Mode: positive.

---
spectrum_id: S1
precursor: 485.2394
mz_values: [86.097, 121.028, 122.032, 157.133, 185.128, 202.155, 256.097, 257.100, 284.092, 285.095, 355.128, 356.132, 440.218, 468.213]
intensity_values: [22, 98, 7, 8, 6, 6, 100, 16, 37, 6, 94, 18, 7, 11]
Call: Precursor loses NH3 to 468.213. Low-mass fragments fit 86.097 C5H12N+. Often a marker: 86.097 (leucine or isoleucine immonium); isomers are possible. Ranked ion formulas (unconfirmed): C25H33N4O6+ (100% of fragment height); C22H37N4O6S+ (98% of fragment height). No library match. tR 368 s.

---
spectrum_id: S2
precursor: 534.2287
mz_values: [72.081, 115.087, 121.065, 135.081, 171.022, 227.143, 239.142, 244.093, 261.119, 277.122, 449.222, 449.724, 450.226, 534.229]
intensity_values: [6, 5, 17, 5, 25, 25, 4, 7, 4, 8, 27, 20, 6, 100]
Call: Low-mass fragments fit 115.087 C5H11N2O+, 72.081 C4H10N+. Formula: undetermined. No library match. tR 370 s.

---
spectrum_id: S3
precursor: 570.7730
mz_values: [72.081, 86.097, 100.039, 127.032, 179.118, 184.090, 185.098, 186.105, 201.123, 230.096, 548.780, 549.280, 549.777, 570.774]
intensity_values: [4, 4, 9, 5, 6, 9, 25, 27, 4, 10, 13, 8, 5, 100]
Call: Low-mass fragments fit 100.039 C4H6NO2+, 86.097 C5H12N+, 72.081 C4H10N+. Formula: undetermined. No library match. tR 363 s.

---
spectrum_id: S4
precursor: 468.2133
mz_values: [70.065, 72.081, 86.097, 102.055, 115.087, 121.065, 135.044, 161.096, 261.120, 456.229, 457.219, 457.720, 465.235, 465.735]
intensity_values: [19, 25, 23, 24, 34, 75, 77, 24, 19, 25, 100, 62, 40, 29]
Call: Low-mass fragments fit 115.087 C5H11N2O+, 102.055 C4H8NO2+, 86.097 C5H12N+, 72.081 C4H10N+, 70.065 C4H8N+. Often a marker: 86.097 (leucine or isoleucine immonium), 70.065 (proline immonium); isomers are possible. Formula: undetermined. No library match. tR 364 s.

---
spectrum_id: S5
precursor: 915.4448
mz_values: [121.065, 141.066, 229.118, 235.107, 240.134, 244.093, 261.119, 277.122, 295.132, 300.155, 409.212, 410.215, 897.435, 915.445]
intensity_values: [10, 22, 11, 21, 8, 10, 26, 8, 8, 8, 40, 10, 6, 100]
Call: Ion formula probably C43H63N8O14+. (p = 0.55). tR 369 s.
Assigned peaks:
  121.065 = C8H9O+
  141.066 = C6H9N2O2+
  235.107 = C12H15N2O3+
  897.435 = C43H61N8O13+
  915.445 = precursor

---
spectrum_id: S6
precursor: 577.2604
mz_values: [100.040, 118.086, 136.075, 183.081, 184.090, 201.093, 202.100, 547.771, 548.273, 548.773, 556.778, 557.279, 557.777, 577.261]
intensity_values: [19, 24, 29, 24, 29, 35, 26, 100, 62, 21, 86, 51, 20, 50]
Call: Low-mass fragments fit 118.086 C5H12NO2+, 100.040 C4H6NO2+. Formula: undetermined. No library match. tR 366 s.

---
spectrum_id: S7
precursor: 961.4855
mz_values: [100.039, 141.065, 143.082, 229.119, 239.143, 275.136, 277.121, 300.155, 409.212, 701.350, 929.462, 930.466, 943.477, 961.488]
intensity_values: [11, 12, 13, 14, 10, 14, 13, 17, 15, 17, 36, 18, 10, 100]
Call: Precursor loses H2O to 943.477, CH4O to 929.462. Low-mass fragments fit 100.039 C4H6NO2+. Formula: undetermined. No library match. tR 371 s.

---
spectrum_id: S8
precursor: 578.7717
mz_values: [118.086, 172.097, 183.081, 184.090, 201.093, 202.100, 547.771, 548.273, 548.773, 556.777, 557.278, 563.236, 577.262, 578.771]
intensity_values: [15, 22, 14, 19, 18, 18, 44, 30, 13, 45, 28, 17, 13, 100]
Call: Low-mass fragments fit 118.086 C5H12NO2+. Formula: undetermined. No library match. tR 367 s.

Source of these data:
Species: Corallistidae (sponge)
Preparation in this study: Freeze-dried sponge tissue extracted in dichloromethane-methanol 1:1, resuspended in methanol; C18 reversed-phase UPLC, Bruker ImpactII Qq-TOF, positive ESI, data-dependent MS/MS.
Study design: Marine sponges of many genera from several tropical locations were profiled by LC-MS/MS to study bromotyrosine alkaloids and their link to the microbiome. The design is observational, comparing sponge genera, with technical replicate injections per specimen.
Sample: setting: Solomon Islands; material: frozen sponge tissue; extract: dichloromethane-methanol (1:1); method: C18 reversed phase, positive ESI, Bruker ImpactII Qq-TOF
Dataset: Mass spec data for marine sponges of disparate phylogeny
Keywords: Marine sponge, Natural products
